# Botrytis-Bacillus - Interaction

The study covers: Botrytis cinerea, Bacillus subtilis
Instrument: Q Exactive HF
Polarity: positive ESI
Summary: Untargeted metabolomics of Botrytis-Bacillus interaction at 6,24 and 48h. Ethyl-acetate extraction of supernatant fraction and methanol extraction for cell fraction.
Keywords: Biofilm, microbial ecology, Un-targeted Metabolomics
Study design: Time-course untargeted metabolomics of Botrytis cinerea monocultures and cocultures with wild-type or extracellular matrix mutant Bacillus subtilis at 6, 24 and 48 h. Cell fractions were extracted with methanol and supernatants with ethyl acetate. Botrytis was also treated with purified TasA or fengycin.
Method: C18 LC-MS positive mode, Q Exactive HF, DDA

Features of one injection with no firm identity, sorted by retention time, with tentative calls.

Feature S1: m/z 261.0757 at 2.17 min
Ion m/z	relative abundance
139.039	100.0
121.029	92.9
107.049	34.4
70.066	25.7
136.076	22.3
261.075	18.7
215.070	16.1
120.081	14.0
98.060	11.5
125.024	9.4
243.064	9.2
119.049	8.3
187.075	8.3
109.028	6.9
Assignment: Mass differences fit CH2O2 to 215.070. Small ions: 139.039 C7H7O3+, 125.024 C6H5O3+, 109.028 C6H5O2+, 107.049 C7H7O+, 98.060 C5H8NO+, 70.066 C4H8N+. Commonly read as 70.066 (proline immonium), though other structures fit.

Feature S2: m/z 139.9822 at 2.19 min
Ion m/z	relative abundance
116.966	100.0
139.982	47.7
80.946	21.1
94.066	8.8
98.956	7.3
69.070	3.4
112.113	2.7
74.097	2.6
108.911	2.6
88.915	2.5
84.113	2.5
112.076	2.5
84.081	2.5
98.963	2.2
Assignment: Reads as inorganic or metal-containing ion.

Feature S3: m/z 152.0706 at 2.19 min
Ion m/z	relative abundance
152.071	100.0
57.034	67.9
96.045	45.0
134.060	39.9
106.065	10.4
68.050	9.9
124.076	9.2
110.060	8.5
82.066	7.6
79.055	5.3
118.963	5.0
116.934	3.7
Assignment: Mass differences fit H2O to 134.060, CO to 124.076, C2H2O to 110.060, CH2O2 to 106.065. Main product ions: 134.060 C8H8NO+, 96.045 C5H6NO+, 57.034 C3H5O+. C8H10NO2+; most likely C8H9NO2 as [M+H]+. No structure assigned.
Ranked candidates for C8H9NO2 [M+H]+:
5-propanoyl-1H-pyrrole-2-carbaldehyde, CCC(=O)c1ccc(C=O)[nH]1, p=0.29
4-propanoyl-1H-pyrrole-2-carbaldehyde, CCC(=O)c1c[nH]c(C=O)c1, p=0.07
1-(1H-pyrrol-2-yl)butane-1,2-dione, CCC(=O)C(=O)c1ccc[nH]1, p=0.06
other, p=0.58

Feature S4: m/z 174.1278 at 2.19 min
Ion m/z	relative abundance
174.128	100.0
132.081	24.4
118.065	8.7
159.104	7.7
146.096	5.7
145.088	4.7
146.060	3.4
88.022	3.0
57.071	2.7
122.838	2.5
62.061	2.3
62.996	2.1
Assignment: Mass differences fit C2H4 to 146.096, C3H6 to 132.081, C4H8 to 118.065. Fragment formulas: 146.096 C10H12N+, 132.081 C9H10N+, 118.065 C8H8N+, 57.071 C4H9+. Tentatively 2,2,4-Trimethyl-1,2-dihydroquinoline, CC1=CC(C)(C)Nc2ccccc21 (C12H15N, [M+H]+).
Ranked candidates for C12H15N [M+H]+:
2,2,4-Trimethyl-1,2-dihydroquinoline, CC1=CC(C)(C)Nc2ccccc21, p=0.61
other, p=0.39

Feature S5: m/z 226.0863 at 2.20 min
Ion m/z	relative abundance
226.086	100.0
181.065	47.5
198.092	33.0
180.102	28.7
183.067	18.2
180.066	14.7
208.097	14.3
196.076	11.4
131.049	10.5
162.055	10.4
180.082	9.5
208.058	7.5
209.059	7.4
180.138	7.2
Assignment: Mass differences fit CO to 198.092, CH2O to 196.076, CH3NO to 181.065, CH2O2 to 180.082. Best ion formula, uncertain: C14H12NO2+. Possibly formed in the source.

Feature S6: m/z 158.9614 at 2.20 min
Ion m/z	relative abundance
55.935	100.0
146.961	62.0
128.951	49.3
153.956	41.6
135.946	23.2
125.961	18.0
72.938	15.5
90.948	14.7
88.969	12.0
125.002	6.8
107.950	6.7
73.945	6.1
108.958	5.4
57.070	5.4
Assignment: Reads as inorganic or metal-containing ion.

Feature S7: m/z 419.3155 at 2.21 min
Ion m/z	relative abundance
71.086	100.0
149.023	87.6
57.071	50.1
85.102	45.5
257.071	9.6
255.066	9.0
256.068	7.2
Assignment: Main product ions: 149.023 C8H5O3+, 85.102 C6H13+, 71.086 C5H11+, 57.071 C4H9+. C26H43O4+; most likely C26H42O4 as [M+H]+. No structure assigned. Class: Benzene and substituted derivatives.
Ranked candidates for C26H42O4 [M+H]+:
Diisononyl phthalate, CC(C)CCCCCCOC(=O)c1ccccc1C(=O)OCCCCCCC(C)C, p=0.30
Bis(3,5,5-trimethylhexyl) phthalate, CC(CCOC(=O)c1ccccc1C(=O)OCCC(C)CC(C)(C)C)CC(C)(C)C, p=0.05
bis(2,4-dimethylheptyl) benzene-1,2-dicarboxylate, CCCC(C)CC(C)COC(=O)c1ccccc1C(=O)OCC(C)CC(C)CCC, p=0.03
other, p=0.62

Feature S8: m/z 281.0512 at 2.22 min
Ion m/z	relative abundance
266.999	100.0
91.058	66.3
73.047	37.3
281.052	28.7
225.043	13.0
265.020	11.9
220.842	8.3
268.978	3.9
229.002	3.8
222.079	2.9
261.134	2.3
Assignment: Reads as siloxane background ion.

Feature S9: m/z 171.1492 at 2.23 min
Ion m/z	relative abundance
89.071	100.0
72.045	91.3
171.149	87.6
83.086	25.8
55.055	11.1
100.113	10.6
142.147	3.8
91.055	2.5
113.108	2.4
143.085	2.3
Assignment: C9H19N2O+; most likely C9H18N2O as [M+H]+. No structure assigned.
Ranked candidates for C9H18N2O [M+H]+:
3-Cyclohexyl-1,1-dimethylurea, CN(C)C(=O)NC1CCCCC1, p=0.28
other, p=0.72

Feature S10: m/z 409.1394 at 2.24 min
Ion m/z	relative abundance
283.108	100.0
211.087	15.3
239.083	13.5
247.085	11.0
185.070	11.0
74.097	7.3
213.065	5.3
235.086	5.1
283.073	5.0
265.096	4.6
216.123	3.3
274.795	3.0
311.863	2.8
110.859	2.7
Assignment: Best ion formula, uncertain: C22H21N2O6+.

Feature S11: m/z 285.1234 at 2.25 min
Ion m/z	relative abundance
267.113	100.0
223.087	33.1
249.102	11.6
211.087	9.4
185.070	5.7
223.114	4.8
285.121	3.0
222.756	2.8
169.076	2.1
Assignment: Mass differences fit H2O to 267.113, 2 H2O to 249.102. Fragment formulas: 267.113 C16H15N2O2+, 223.087 C14H11N2O+. [M+H]+ of C16H16N2O3; a weak lead is Fusarindole D, O=C(CCC(O)CO)c1nccc2c1[nH]c1ccccc12 or something close to it. Class: Harmala alkaloids.
Ranked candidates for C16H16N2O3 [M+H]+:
Fusarindole D, O=C(CCC(O)CO)c1nccc2c1[nH]c1ccccc12, p=0.31
Fusarindole E, O=C(c1nccc2c1[nH]c1ccccc12)C(O)CCCO, p=0.08
CC(O)C(O)CC(=O)c1nccc2c1[nH]c1ccccc12 (in silico), p=0.03
other, p=0.58

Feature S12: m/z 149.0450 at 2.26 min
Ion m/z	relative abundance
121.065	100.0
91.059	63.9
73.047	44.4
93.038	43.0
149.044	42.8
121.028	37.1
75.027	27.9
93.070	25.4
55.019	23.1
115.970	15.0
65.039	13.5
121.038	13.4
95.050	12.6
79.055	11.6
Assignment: Small ions: 95.050 C6H7O+, 79.055 C6H7+.

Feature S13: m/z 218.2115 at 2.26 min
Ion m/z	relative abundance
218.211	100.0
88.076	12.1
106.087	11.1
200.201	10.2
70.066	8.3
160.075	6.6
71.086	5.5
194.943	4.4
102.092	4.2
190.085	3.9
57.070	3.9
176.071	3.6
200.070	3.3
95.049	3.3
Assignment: Mass differences fit H2O to 200.201. Assigned ions: 200.201 C12H26NO+, 106.087 C4H12NO2+, 88.076 C4H10NO+, 70.066 C4H8N+. Tentatively 2-[2-hydroxyethyl(octyl)amino]ethanol, CCCCCCCCN(CCO)CCO (C12H27NO2, [M+H]+). Class: Organonitrogen compounds.
Ranked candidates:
2-[2-hydroxyethyl(octyl)amino]ethanol, CCCCCCCCN(CCO)CCO as [M+H]+, p=0.55
Dodecanoic acid, CCCCCCCCCCCC(=O)O as [M+NH4]+, p=0.07
other, p=0.38

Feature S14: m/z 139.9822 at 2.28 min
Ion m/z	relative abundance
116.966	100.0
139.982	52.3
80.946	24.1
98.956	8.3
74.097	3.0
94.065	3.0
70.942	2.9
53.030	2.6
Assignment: Reads as inorganic or metal-containing ion.

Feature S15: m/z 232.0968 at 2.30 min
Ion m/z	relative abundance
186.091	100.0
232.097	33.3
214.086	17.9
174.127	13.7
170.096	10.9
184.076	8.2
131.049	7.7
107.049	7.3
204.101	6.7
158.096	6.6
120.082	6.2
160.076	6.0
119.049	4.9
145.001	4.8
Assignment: Mass differences fit H2O to 214.086, CH2O2 to 186.091. Assigned ions: 214.086 C13H12NO2+, 186.091 C12H12NO+. C13H14NO3+; most likely C13H13NO3 as [M+H]+. No structure assigned.
Ranked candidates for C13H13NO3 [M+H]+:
(4,6-Dimethyl-2-oxo-2H-quinolin-1-yl)-acetic acid, Cc1ccc2c(c1)c(C)cc(=O)n2CC(=O)O, p=0.13
2-(1,2-dimethyl-4-oxoquinolin-3-yl)acetic acid, Cc1c(CC(=O)O)c(=O)c2ccccc2n1C, p=0.04
other, p=0.83

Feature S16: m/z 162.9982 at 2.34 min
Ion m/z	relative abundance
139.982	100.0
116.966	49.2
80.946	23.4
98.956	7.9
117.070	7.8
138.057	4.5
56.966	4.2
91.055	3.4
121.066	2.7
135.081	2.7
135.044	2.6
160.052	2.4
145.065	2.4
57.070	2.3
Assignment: Reads as inorganic or metal-containing ion.

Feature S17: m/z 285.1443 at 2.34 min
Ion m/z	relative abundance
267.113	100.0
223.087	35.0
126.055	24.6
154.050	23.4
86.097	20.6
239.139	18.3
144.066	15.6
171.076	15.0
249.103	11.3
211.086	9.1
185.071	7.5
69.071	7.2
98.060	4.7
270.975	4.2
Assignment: Mass differences fit CH2O2 to 239.139. Best ion formula, uncertain: C13H21N2O5+.

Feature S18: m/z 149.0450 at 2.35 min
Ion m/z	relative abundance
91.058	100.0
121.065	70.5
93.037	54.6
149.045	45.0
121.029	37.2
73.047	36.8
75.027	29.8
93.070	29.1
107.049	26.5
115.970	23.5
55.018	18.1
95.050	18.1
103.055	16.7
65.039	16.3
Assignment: Small ions: 95.050 C6H7O+, 55.018 C3H3O+.

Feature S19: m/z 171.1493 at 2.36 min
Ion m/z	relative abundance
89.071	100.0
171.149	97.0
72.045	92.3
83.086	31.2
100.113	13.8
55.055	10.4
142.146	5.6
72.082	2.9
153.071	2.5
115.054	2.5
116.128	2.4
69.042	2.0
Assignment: Fragment formulas: 89.071 C3H9N2O+, 72.045 C3H6NO+. C9H19N2O+; most likely C9H18N2O as [M+H]+. No structure assigned.
Ranked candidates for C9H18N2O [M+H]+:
3-Cyclohexyl-1,1-dimethylurea, CN(C)C(=O)NC1CCCCC1, p=0.28
other, p=0.72

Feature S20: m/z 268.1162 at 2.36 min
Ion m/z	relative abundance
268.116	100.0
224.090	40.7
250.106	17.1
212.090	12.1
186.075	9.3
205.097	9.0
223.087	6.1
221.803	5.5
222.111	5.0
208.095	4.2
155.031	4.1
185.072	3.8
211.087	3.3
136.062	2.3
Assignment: Mass differences fit H2O to 250.106, CH2O2 to 222.111, C2H4O2 to 208.095. The ion is C16H15N2O2+. The selected precursor is its M+1 isotope peak.

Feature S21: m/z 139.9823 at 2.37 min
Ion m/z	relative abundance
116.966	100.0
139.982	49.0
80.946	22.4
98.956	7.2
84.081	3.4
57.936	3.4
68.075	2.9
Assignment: Reads as inorganic or metal-containing ion.

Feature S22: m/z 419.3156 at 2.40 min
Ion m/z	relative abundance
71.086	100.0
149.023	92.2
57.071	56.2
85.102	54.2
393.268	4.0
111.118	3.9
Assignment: Assigned ions: 149.023 C8H5O3+, 85.102 C6H13+, 71.086 C5H11+, 57.071 C4H9+. C26H43O4+; most likely C26H42O4 as [M+H]+. No structure assigned.
Ranked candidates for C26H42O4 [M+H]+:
Diisononyl phthalate, CC(C)CCCCCCOC(=O)c1ccccc1C(=O)OCCCCCCC(C)C, p=0.30
Bis(3,5,5-trimethylhexyl) phthalate, CC(CCOC(=O)c1ccccc1C(=O)OCCC(C)CC(C)(C)C)CC(C)(C)C, p=0.05
bis(2,4-dimethylheptyl) benzene-1,2-dicarboxylate, CCCC(C)CC(C)COC(=O)c1ccccc1C(=O)OCC(C)CC(C)CCC, p=0.03
other, p=0.62

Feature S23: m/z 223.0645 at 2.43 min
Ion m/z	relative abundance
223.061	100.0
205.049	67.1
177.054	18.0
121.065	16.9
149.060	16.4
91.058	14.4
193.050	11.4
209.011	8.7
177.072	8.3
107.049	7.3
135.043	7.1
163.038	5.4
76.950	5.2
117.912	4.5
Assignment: Small ions: 121.065 C8H9O+, 107.049 C7H7O+.

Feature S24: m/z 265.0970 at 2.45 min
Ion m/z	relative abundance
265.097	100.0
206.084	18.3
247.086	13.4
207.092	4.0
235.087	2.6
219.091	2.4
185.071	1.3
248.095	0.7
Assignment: Mass differences fit H2O to 247.086, CH2O to 235.087, CH2O2 to 219.091. Assigned ions: 247.086 C16H11N2O+, 235.087 C15H11N2O+, 219.091 C15H11N2+, 207.092 C14H11N2+. Likely Perlolyrine, OCc1ccc(-c2nccc3c2[nH]c2ccccc23)o1 (C16H12N2O2, [M+H]+).
Ranked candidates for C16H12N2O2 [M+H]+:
Perlolyrine, OCc1ccc(-c2nccc3c2[nH]c2ccccc23)o1, p=0.73
other, p=0.27

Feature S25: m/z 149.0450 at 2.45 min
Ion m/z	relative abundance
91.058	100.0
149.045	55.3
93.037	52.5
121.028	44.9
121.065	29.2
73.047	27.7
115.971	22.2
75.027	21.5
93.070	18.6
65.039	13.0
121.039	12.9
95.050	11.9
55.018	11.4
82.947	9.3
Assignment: Small ions: 55.018 C3H3O+.

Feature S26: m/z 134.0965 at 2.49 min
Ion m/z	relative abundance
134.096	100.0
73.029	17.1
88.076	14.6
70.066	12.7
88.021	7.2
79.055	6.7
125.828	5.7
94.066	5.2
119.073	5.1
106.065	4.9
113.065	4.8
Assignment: Mass differences fit C2H4 to 106.065. Fragments: 106.065 C7H8N+, 94.066 C6H8N+, 79.055 C6H7+, 70.066 C4H8N+. The ion is C9H12N+.

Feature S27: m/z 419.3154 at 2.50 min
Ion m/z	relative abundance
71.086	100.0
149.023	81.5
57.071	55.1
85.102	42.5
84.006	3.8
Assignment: Fragments: 149.023 C8H5O3+, 85.102 C6H13+, 71.086 C5H11+, 57.071 C4H9+. C26H43O4+; most likely C26H42O4 as [M+H]+. No structure assigned. Class: Benzene and substituted derivatives.
Ranked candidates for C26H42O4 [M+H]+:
Diisononyl phthalate, CC(C)CCCCCCOC(=O)c1ccccc1C(=O)OCCCCCCC(C)C, p=0.30
Bis(3,5,5-trimethylhexyl) phthalate, CC(CCOC(=O)c1ccccc1C(=O)OCCC(C)CC(C)(C)C)CC(C)(C)C, p=0.05
bis(2,4-dimethylheptyl) benzene-1,2-dicarboxylate, CCCC(C)CC(C)COC(=O)c1ccccc1C(=O)OCC(C)CC(C)CCC, p=0.03
other, p=0.62

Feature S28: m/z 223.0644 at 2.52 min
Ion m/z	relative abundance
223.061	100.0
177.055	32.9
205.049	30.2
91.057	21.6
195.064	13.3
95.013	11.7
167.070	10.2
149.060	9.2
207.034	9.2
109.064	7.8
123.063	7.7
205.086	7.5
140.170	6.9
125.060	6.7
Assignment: Reads as metal adduct ion. This scan alone may not settle the call.

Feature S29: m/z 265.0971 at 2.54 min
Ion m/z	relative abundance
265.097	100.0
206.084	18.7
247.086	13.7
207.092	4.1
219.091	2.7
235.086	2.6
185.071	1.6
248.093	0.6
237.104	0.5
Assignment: Mass differences fit H2O to 247.086, CH2O to 235.086, CH2O2 to 219.091. Fragments: 247.086 C16H11N2O+, 235.086 C15H11N2O+, 219.091 C15H11N2+, 207.092 C14H11N2+, 185.071 C11H9N2O+. Likely Perlolyrine, OCc1ccc(-c2nccc3c2[nH]c2ccccc23)o1 (C16H12N2O2, [M+H]+).
Ranked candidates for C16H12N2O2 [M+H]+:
Perlolyrine, OCc1ccc(-c2nccc3c2[nH]c2ccccc23)o1, p=0.73
other, p=0.27
